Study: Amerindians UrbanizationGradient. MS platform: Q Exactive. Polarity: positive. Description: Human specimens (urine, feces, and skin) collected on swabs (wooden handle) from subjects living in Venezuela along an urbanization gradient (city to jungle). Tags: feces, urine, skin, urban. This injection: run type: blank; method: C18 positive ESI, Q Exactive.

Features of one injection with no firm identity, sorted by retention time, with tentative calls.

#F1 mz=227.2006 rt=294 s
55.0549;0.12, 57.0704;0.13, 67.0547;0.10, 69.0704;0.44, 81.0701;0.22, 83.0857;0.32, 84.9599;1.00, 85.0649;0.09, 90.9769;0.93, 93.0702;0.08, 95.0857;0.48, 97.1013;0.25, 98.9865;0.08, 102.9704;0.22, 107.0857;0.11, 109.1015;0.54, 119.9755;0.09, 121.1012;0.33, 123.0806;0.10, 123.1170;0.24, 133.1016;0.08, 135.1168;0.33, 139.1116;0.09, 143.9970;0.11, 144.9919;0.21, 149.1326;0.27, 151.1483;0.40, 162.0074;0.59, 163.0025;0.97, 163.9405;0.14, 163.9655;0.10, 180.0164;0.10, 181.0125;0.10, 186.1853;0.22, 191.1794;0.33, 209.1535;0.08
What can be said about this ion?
C14H27O2+; most likely C14H26O2 as [M+H]+. No structure assigned. Much of the strong signal is not assigned to this ion.

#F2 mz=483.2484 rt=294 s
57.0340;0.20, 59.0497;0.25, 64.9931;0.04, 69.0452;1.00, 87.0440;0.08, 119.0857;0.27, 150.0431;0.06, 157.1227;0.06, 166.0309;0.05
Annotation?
Best ion formula, uncertain: C23H41NaO7P+. This ion alone may not settle the call.

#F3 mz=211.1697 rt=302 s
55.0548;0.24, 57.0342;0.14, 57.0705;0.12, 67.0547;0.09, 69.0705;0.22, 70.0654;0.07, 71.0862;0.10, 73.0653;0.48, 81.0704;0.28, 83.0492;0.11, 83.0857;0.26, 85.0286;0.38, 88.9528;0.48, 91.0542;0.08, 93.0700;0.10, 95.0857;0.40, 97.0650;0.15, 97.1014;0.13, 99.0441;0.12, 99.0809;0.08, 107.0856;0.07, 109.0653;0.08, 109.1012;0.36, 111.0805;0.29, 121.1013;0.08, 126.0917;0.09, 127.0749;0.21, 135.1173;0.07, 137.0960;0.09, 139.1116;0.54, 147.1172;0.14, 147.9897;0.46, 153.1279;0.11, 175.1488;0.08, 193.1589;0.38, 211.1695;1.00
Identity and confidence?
Precursor loses H2O to 193.1589, 2 H2O to 175.1488. Low-mass fragments fit 153.1279 C10H17O+, 135.1173 C10H15+, 121.1013 C9H13+, 111.0805 C7H11O+, 109.1012 C8H13+, 109.0653 C7H9O+, 107.0856 C8H11+, 99.0809 C6H11O+, 99.0441 C5H7O2+, 97.1014 C7H13+, 97.0650 C6H9O+, 95.0857 C7H11+, 93.0700 C7H9+, 85.0286 C4H5O2+, 83.0857 C6H11+, 83.0492 C5H7O+, 81.0704 C6H9+, 73.0653 C4H9O+, 71.0862 C5H11+, 69.0705 C5H9+, 67.0547 C5H7+, 57.0705 C4H9+, 57.0342 C3H5O+, 55.0548 C4H7+. No confident formula. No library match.

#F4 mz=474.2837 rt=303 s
59.0610;0.17, 76.0488;0.04, 82.1131;0.04, 99.0807;0.04 [C6H11O+], 111.0441;0.05 [C6H7O2+], 119.0857;1.00 [C9H11+], 133.1013;0.74 [C10H13+], 135.0807;0.23 [C9H11O+], 149.0965;0.30 [C10H13O+], 306.1950;0.04, 405.1610;0.22, 434.0394;0.04
Annotation?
Best ion formula, uncertain: C27H40NO6+.

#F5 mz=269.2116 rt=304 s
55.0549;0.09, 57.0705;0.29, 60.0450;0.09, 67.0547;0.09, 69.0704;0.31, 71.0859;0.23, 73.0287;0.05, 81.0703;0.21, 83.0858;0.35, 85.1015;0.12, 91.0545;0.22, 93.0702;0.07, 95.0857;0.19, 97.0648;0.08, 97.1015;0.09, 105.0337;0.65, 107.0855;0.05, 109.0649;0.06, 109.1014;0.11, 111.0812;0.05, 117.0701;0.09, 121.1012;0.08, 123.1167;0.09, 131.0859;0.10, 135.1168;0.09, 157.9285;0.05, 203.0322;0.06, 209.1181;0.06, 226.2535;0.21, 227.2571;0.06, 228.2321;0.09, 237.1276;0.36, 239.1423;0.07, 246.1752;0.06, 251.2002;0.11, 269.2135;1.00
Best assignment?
Precursor loses H2O to 251.2002. Low-mass fragments fit 135.1168 C10H15+, 123.1167 C9H15+, 121.1012 C9H13+, 111.0812 C7H11O+, 109.1014 C8H13+, 109.0649 C7H9O+, 107.0855 C8H11+, 97.1015 C7H13+, 97.0648 C6H9O+, 95.0857 C7H11+, 93.0702 C7H9+, 85.1015 C6H13+, 83.0858 C6H11+, 81.0703 C6H9+, 73.0287 C3H5O2+, 71.0859 C5H11+, 69.0704 C5H9+, 67.0547 C5H7+, 60.0450 C2H6NO+, 57.0705 C4H9+, 55.0549 C4H7+. No confident formula. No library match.

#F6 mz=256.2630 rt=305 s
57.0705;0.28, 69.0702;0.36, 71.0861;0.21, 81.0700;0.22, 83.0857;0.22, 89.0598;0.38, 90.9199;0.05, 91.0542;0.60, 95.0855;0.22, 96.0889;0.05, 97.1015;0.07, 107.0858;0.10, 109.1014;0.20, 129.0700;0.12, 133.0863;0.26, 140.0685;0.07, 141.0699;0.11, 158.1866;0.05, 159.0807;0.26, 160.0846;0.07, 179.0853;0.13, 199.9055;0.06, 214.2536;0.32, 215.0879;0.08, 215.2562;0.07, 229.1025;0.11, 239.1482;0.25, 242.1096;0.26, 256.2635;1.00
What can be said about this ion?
Best ion formula, uncertain: C16H34NO+. This scan alone may not settle the call.

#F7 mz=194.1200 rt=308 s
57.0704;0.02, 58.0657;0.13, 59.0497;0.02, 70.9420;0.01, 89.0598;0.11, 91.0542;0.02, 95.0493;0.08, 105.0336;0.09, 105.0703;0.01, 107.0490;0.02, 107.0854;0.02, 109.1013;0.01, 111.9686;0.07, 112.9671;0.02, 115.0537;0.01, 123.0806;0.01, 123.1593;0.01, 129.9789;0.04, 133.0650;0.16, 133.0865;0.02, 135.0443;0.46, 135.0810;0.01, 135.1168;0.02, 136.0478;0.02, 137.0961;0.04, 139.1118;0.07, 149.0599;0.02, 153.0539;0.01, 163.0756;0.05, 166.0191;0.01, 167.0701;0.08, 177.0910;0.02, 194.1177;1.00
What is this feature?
Low-mass fragments fit 89.0598 C4H9O2+, 58.0657 C3H8N+. Often a marker: 89.0598 (polyethylene glycol unit); isomers are possible. No confident formula. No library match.

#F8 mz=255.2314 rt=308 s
55.0548;0.26 [C4H7+], 57.0704;0.55 [C4H9+], 67.0546;0.08 [C5H7+], 69.0703;0.50 [C5H9+], 71.0496;0.09 [C4H7O+], 71.0859;0.34 [C5H11+], 81.0702;0.35 [C6H9+], 83.0496;0.07 [C5H7O+], 83.0856;0.43 [C6H11+], 85.0654;0.09 [C5H9O+], 85.1014;0.12 [C6H13+], 87.0441;0.08 [C4H7O2+], 89.0598;0.22, 93.0701;0.07 [C7H9+], 95.0856;0.35 [C7H11+], 97.0649;0.11 [C6H9O+], 97.1013;0.41 [C7H13+], 107.0859;0.23 [C8H11+], 109.1014;0.29 [C8H13+], 121.1013;0.26 [C9H13+], 123.0561;0.08, 123.1168;0.13 [C9H15+], 125.0965;0.20 [C8H13O+], 133.0650;0.24, 133.0858;0.10, 135.1169;0.23 [C10H15+], 149.1323;0.21, 159.0806;1.00, 163.1486;0.07, 195.1377;0.07, 212.2373;0.11, 214.2532;0.33, 215.9276;0.07, 219.2100;0.19 [C16H27+], 237.2217;0.11 [C16H29O+], 239.1488;0.12
Annotation?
Ion formula C16H31O2+; adduct and structure open.

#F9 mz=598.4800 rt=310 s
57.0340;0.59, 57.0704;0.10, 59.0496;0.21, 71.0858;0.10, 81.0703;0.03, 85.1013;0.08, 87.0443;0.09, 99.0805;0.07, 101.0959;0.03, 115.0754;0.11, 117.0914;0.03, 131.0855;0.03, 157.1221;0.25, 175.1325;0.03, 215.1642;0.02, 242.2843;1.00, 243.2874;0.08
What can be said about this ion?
Low-mass fragments fit 115.0754 C6H11O2+, 99.0805 C6H11O+, 87.0443 C4H7O2+, 85.1013 C6H13+, 71.0858 C5H11+, 59.0496 C3H7O+, 57.0704 C4H9+, 57.0340 C3H5O+. No confident formula. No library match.

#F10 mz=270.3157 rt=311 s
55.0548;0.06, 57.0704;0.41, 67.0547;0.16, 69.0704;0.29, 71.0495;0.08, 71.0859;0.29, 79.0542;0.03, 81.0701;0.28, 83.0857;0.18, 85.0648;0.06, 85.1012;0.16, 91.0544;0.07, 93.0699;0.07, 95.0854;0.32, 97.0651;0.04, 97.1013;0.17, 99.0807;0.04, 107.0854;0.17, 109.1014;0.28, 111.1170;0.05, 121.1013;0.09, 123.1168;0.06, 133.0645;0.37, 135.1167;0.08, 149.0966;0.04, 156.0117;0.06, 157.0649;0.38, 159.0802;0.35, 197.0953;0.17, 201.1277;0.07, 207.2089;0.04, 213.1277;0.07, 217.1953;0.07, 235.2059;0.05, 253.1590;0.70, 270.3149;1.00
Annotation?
Best ion formula, uncertain: C18H40N+.

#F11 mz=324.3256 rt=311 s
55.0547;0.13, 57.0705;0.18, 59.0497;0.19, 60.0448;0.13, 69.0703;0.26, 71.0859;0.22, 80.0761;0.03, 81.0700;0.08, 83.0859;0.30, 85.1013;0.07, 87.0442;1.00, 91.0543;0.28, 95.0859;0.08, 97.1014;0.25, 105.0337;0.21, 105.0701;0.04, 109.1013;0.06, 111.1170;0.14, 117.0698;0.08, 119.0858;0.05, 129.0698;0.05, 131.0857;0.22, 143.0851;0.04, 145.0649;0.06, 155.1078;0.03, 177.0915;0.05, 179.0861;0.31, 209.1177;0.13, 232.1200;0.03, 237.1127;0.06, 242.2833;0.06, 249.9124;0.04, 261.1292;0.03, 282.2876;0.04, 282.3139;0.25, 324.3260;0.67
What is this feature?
Best ion formula, uncertain: C21H42NO+. May be an in-source fragment.

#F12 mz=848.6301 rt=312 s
57.0341;0.04, 59.0497;1.00 [C3H7O+], 94.0166;0.02, 99.0806;0.02, 115.0756;0.03, 117.0911;0.33 [C6H13O2+], 175.1328;0.16 [C9H19O3+], 184.0737;0.04, 233.1755;0.03, 373.2185;0.02, 403.3798;0.02, 805.8649;0.03
Annotation?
[M+NH4]+ of C42H86O15, probably CC(O)COC(C)COC(C)COC(C)COC(C)COC(C)COC(C)COC(C)COC(C)COC(C)COC(C)COC(C)COC(C)COC(C)CO. Likely class: Organooxygen compounds.
Candidates for C42H86O15 [M+NH4]+, with the chance of each: CC(O)COC(C)COC(C)COC(C)COC(C)COC(C)COC(C)COC(C)COC(C)COC(C)COC(C)COC(C)COC(C)COC(C)CO, p=80%; other, p=20%

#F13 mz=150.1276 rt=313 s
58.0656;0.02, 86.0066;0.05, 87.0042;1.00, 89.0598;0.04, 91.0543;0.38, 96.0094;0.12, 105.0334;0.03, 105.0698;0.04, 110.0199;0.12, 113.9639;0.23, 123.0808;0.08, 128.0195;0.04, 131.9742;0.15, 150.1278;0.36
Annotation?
Ion formula C10H16N+; adduct and structure open. Much of the strong signal is not assigned to this ion.

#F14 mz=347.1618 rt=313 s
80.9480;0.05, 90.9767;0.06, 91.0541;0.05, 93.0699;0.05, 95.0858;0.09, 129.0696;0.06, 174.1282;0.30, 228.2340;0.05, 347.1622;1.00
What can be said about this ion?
Ion formula C21H24NaO3+; adduct and structure open. This ion alone may not settle the call.

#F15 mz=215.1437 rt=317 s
55.0548;0.05 [C4H7+], 57.0340;0.07 [C3H5O+], 57.0704;0.05 [C4H9+], 67.0547;0.05 [C5H7+], 69.0702;0.05 [C5H9+], 71.0858;0.05 [C5H11+], 74.0965;0.09, 81.0701;0.04 [C6H9+], 91.0544;0.54 [C7H7+], 93.0699;0.04 [C7H9+], 95.0493;0.06 [C6H7O+], 95.0856;0.10 [C7H11+], 97.0647;0.04 [C6H9O+], 105.0334;0.18 [C7H5O+], 105.0697;0.10 [C8H9+], 109.1012;0.05 [C8H13+], 117.0697;0.31 [C9H9+], 129.0697;0.07 [C10H9+], 131.0856;0.24 [C10H11+], 133.0647;0.17 [C9H9O+], 133.1014;0.06 [C10H13+], 133.9277;0.20, 141.0697;0.06 [C11H9+], 143.0860;0.06 [C11H11+], 145.0650;0.27 [C10H9O+], 145.1011;0.05 [C11H13+], 151.9377;0.65, 155.0851;0.32 [C12H11+], 157.1013;0.07 [C12H13+], 159.0803;0.21 [C11H11O+], 169.1008;0.07 [C13H13+], 169.9498;0.06, 173.0964;0.29 [C12H13O+], 174.9547;0.08, 197.1336;0.06 [C15H17+], 215.1429;1.00 [precursor]
Which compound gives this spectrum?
Ion formula C15H19O+; adduct and structure open.
